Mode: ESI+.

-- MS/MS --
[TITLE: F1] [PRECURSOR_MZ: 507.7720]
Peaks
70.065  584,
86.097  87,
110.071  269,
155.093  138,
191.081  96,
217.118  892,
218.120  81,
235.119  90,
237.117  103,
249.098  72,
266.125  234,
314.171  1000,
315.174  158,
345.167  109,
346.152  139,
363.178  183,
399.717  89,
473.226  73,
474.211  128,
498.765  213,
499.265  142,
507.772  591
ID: Low-mass fragments fit 155.093 C6H11N4O+, 110.071 C5H8N3+, 86.097 C5H12N+, 70.065 C4H8N+. Often a marker: 110.071 (histidine immonium), 70.065 (proline immonium); isomers are possible. Elutes at 151 s.

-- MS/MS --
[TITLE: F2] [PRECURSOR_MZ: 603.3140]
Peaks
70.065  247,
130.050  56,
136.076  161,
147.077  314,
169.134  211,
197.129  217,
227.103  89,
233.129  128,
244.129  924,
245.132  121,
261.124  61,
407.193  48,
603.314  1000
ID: [M+H]+ of C29H42N6O8; probably CC(C)C(N)C(=O)N1CCCC1C(=O)NC(Cc1ccc(O)cc1)C(=O)N1CCCC1C(=O)NC(CCC(N)=O)C(=O)O or a near isomer. Elutes at 156 s.
Fragment ions: m/z 70.065 C4H8N+; m/z 130.050 C5H8NO3+; m/z 136.076 C8H10NO+; m/z 147.077 C5H11N2O3+; m/z 169.134 C9H17N2O+; m/z 197.129 C10H17N2O2+; m/z 233.129 C13H17N2O2+; m/z 244.129 C10H18N3O4+; m/z 261.124 C14H17N2O3+; m/z 407.193 C19H27N4O6+; m/z 603.314 precursor
Chance of each structure for C29H42N6O8 [M+H]+: 0.79 CC(C)C(N)C(=O)N1CCCC1C(=O)NC(Cc1ccc(O)cc1)C(=O)N1CCCC1C(=O)NC(CCC(N)=O)C(=O)O; 0.21 other

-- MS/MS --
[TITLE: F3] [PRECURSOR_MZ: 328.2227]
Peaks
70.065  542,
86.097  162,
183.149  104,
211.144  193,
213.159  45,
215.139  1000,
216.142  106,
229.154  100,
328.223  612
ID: Tentatively CCC(C)C(NC(=O)C1CCCN1C(=O)C(N)C(C)C)C(=O)O or a related isomer (C16H29N3O4, [M+H]+). Likely class: Carboxylic acids and derivatives. Elutes at 157 s.
Fragment ions: m/z 70.065 C4H8N+; m/z 86.097 C5H12N+; m/z 211.144 C11H19N2O2+; m/z 213.159 C11H21N2O2+; m/z 215.139 C10H19N2O3+; m/z 229.154 C11H21N2O3+; m/z 328.223 precursor
Chance of each structure for C16H29N3O4 [M+H]+: 0.28 Ile-Pro-Val, CCC(C)C(N)C(=O)N1CCCC1C(=O)NC(C(=O)O)C(C)C; 0.10 Leu-Pro-Val, CC(C)CC(N)C(=O)N1CCCC1C(=O)NC(C(=O)O)C(C)C; 0.03 CCC(C)C(NC(=O)C1CCCN1C(=O)C(N)C(C)C)C(=O)O; 0.59 other

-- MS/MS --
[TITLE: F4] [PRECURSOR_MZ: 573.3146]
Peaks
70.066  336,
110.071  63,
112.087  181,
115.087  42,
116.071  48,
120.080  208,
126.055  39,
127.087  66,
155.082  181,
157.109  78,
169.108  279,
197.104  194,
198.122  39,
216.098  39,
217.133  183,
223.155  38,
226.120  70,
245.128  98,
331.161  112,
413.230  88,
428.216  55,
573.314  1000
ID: Tentatively NC(N)=NCCCC(N)C(=O)NCC(=O)N1CCCC1C(=O)NC(Cc1ccccc1)C(=O)N1CCCC1C(=O)O or a related isomer (C27H40N8O6, [M+H]+). Elutes at 161 s.
Fragment ions: m/z 70.066 C4H8N+; m/z 110.071 C5H8N3+; m/z 112.087 C5H10N3+; m/z 115.087 C5H11N2O+; m/z 116.071 C5H10NO2+; m/z 120.080 C8H10N+; m/z 126.055 C6H8NO2+; m/z 127.087 C6H11N2O+; m/z 155.082 C7H11N2O2+; m/z 157.109 C6H13N4O+; m/z 169.108 C7H13N4O+; m/z 197.104 C8H13N4O2+; m/z 198.122 C7H14N6O+•; m/z 216.098 C8H14N3O4+; m/z 217.133 C13H17N2O+; m/z 226.120 C12H18O4+•; m/z 245.128 C14H17N2O2+; m/z 331.161 C13H23N4O6+; m/z 413.230 C21H29N6O3+; m/z 428.216 C21H28N6O4+•; m/z 573.314 precursor
Chance of each structure for C27H40N8O6 [M+H]+: 0.14 NC(N)=NCCCC(N)C(=O)NCC(=O)N1CCCC1C(=O)NC(Cc1ccccc1)C(=O)N1CCCC1C(=O)O; 0.86 other

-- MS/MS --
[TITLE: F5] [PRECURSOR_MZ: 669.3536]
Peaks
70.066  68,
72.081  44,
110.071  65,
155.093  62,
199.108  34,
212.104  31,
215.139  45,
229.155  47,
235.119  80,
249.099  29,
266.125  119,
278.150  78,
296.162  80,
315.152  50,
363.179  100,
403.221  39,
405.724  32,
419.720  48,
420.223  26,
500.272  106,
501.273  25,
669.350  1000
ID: Low-mass fragments fit 155.093 C6H11N4O+, 110.071 C5H8N3+, 72.081 C4H10N+. Often a marker: 110.071 (histidine immonium); isomers are possible. Elutes at 163 s.

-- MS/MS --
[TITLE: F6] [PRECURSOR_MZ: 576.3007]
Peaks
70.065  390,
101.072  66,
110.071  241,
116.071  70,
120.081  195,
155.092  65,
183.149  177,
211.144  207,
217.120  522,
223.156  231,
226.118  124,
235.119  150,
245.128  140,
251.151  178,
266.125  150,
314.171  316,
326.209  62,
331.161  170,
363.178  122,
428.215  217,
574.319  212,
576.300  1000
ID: Low-mass fragments fit 120.081 C8H10N+, 116.071 C5H10NO2+, 110.071 C5H8N3+, 101.072 C4H9N2O+, 70.065 C4H8N+. Often a marker: 120.081 (phenylalanine immonium), 110.071 (histidine immonium), 70.065 (proline immonium); isomers are possible. Elutes at 166 s.

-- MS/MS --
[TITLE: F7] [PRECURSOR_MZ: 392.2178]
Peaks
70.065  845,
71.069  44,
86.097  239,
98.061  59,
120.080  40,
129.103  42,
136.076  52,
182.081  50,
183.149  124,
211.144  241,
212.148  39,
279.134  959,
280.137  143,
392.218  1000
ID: Tentatively Ile-Pro-Tyr, CCC(C)C(N)C(=O)N1CCCC1C(=O)NC(Cc1ccc(O)cc1)C(=O)O or a related isomer (C20H29N3O5, [M+H]+). Elutes at 167 s.
Fragment ions: m/z 70.065 C4H8N+; m/z 86.097 C5H12N+; m/z 98.061 C5H8NO+; m/z 120.080 C8H10N+; m/z 129.103 C6H13N2O+; m/z 136.076 C8H10NO+; m/z 182.081 C9H12NO3+; m/z 211.144 C11H19N2O2+; m/z 279.134 C14H19N2O4+; m/z 392.218 precursor
Chance of each structure for C20H29N3O5 [M+H]+: 0.29 Ile-Pro-Tyr, CCC(C)C(N)C(=O)N1CCCC1C(=O)NC(Cc1ccc(O)cc1)C(=O)O; 0.15 Leu-Pro-Tyr, CC(C)CC(N)C(=O)N1CCCC1C(=O)NC(Cc1ccc(O)cc1)C(=O)O; 0.56 other

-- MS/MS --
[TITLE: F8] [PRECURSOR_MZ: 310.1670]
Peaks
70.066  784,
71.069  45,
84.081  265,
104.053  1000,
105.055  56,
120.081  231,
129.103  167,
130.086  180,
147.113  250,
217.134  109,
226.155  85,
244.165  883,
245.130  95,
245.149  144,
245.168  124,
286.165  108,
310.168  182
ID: Low-mass fragments fit 130.086 C6H12NO2+, 129.103 C6H13N2O+, 120.081 C8H10N+, 84.081 C5H10N+, 70.066 C4H8N+. Often a marker: 120.081 (phenylalanine immonium), 84.081 (lysine or pipecolate immonium), 70.066 (proline immonium); isomers are possible. Elutes at 173 s.

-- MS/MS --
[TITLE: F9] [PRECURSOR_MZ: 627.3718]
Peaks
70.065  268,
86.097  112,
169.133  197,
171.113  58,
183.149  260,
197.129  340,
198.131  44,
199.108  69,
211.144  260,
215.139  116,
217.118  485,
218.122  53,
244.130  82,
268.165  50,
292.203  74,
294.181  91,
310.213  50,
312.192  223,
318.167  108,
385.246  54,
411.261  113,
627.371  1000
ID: Tentatively CCC(C)C(NC(=O)C1CCCN1C(=O)C(N)C(C)C)C(=O)NC(C(=O)N1CCCC1C(=O)NC(C(=O)O)C(C)O)C(C)O or a related isomer (C29H50N6O9, [M+H]+). Likely class: Polypeptides. Elutes at 174 s.
Fragment ions: m/z 70.065 C4H8N+; m/z 86.097 C5H12N+; m/z 169.133 C9H17N2O+; m/z 171.113 C8H15N2O2+; m/z 197.129 C10H17N2O2+; m/z 199.108 C9H15N2O3+; m/z 211.144 C11H19N2O2+; m/z 215.139 C10H19N2O3+; m/z 217.118 C9H17N2O4+; m/z 244.130 C10H18N3O4+; m/z 268.165 C13H22N3O3+; m/z 292.203 C16H26N3O2+; m/z 294.181 C15H24N3O3+; m/z 310.213 C16H28N3O3+; m/z 312.192 C15H26N3O4+; m/z 318.167 C13H24N3O6+; m/z 411.261 C20H35N4O5+; m/z 627.371 precursor
Chance of each structure for C29H50N6O9 [M+H]+: 0.12 CCC(C)C(NC(=O)C1CCCN1C(=O)C(N)C(C)C)C(=O)NC(C(=O)N1CCCC1C(=O)NC(C(=O)O)C(C)O)C(C)O; 0.03 CC(C)CC(NC(=O)C1CCCN1C(=O)C(N)C(C)C)C(=O)NC(C(=O)N1CCCC1C(=O)NC(C(=O)O)C(C)O)C(C)O (in silico); 0.85 other

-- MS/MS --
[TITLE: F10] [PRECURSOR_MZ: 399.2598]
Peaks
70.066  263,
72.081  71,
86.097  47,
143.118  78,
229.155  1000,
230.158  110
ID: Tentatively CCC(C)C(NC(=O)C1CCCN1C(=O)C(NC(=O)C(C)N)C(C)C)C(=O)O or a related isomer (C19H34N4O5, [M+H]+). Elutes at 178 s.
Fragment ions: m/z 70.066 C4H8N+; m/z 72.081 C4H10N+; m/z 86.097 C5H12N+; m/z 143.118 C7H15N2O+; m/z 229.155 C11H21N2O3+
Chance of each structure for C19H34N4O5 [M+H]+: 0.36 CCC(C)C(NC(=O)C1CCCN1C(=O)C(NC(=O)C(C)N)C(C)C)C(=O)O; 0.03 CC(C)CC(NC(=O)C1CCCN1C(=O)C(NC(=O)C(C)N)C(C)C)C(=O)O (in silico); 0.61 other

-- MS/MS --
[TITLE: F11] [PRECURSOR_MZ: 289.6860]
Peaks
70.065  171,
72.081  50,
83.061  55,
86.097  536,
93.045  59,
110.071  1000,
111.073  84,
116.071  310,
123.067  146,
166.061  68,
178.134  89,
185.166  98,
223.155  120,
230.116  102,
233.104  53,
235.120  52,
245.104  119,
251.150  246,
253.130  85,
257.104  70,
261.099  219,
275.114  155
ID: Low-mass fragments fit 86.097 C5H12N+, 83.061 C4H7N2+, 70.065 C4H8N+. Often a marker: 86.097 (leucine or isoleucine immonium), 70.065 (proline immonium); isomers are possible. Elutes at 179 s.

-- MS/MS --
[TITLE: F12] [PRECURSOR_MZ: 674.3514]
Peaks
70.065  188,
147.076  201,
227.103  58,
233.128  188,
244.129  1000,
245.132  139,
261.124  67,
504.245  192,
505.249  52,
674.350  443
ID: Tentatively CC(N)C(=O)NC(C(=O)N1CCCC1C(=O)NC(Cc1ccc(O)cc1)C(=O)N1CCCC1C(=O)NC(CCC(N)=O)C(=O)O)C(C)C or a related isomer (C32H47N7O9, [M+H]+). Elutes at 181 s.
Fragment ions: m/z 70.065 C4H8N+; m/z 147.076 C5H11N2O3+; m/z 233.128 C13H17N2O2+; m/z 244.129 C10H18N3O4+; m/z 261.124 C14H17N2O3+; m/z 504.245 C24H34N5O7+; m/z 674.350 precursor
Chance of each structure for C32H47N7O9 [M+H]+: 0.55 CC(N)C(=O)NC(C(=O)N1CCCC1C(=O)NC(Cc1ccc(O)cc1)C(=O)N1CCCC1C(=O)NC(CCC(N)=O)C(=O)O)C(C)C; 0.45 other

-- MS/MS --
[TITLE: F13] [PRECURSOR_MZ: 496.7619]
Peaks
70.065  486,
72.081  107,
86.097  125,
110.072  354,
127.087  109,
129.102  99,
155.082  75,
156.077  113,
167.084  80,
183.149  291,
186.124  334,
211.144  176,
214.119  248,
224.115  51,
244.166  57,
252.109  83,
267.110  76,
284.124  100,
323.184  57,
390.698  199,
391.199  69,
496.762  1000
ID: Low-mass fragments fit 156.077 C6H10N3O2+, 129.102 C6H13N2O+, 127.087 C6H11N2O+, 86.097 C5H12N+, 72.081 C4H10N+, 70.065 C4H8N+. Often a marker: 86.097 (leucine or isoleucine immonium), 70.065 (proline immonium); isomers are possible. Elutes at 188 s.

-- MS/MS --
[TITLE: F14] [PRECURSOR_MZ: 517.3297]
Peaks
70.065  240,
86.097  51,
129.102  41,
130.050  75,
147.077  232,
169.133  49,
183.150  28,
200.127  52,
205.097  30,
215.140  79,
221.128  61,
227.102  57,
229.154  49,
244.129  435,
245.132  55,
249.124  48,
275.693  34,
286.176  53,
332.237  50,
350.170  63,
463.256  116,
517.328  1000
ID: Low-mass fragments fit 147.077 C5H11N2O3+, 130.050 C5H8NO3+, 129.102 C6H13N2O+, 70.065 C4H8N+. Often a marker: 70.065 (proline immonium); isomers are possible. Elutes at 188 s.

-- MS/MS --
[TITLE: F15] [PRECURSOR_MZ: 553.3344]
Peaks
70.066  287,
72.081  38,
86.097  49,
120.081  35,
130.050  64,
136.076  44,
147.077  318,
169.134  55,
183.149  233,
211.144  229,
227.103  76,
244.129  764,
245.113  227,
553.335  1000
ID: Tentatively CC(C)CC(N)C(=O)N1CCCC1C(=O)NC(C(=O)N1CCCC1C(=O)NC(CCC(N)=O)C(=O)O)C(C)C or a related isomer (C26H44N6O7, [M+H]+). Elutes at 188 s.
Fragment ions: m/z 70.066 C4H8N+; m/z 72.081 C4H10N+; m/z 86.097 C5H12N+; m/z 120.081 C8H10N+; m/z 130.050 C5H8NO3+; m/z 136.076 C8H10NO+; m/z 147.077 C5H11N2O3+; m/z 169.134 C9H17N2O+; m/z 211.144 C11H19N2O2+; m/z 227.103 C10H15N2O4+; m/z 244.129 C10H18N3O4+; m/z 245.113 C10H17N2O5+; m/z 553.335 precursor
Chance of each structure for C26H44N6O7 [M+H]+: 0.53 CC(C)CC(N)C(=O)N1CCCC1C(=O)NC(C(=O)N1CCCC1C(=O)NC(CCC(N)=O)C(=O)O)C(C)C; 0.47 other

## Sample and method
Sample origin: Burkholderia
Acquired on: impact
Extract: solid-phase extraction
Time: 24 h
Medium: LB
Strain: Burkholderia ambifaria H14274
Data set: Burkholderia trimethoprim LB
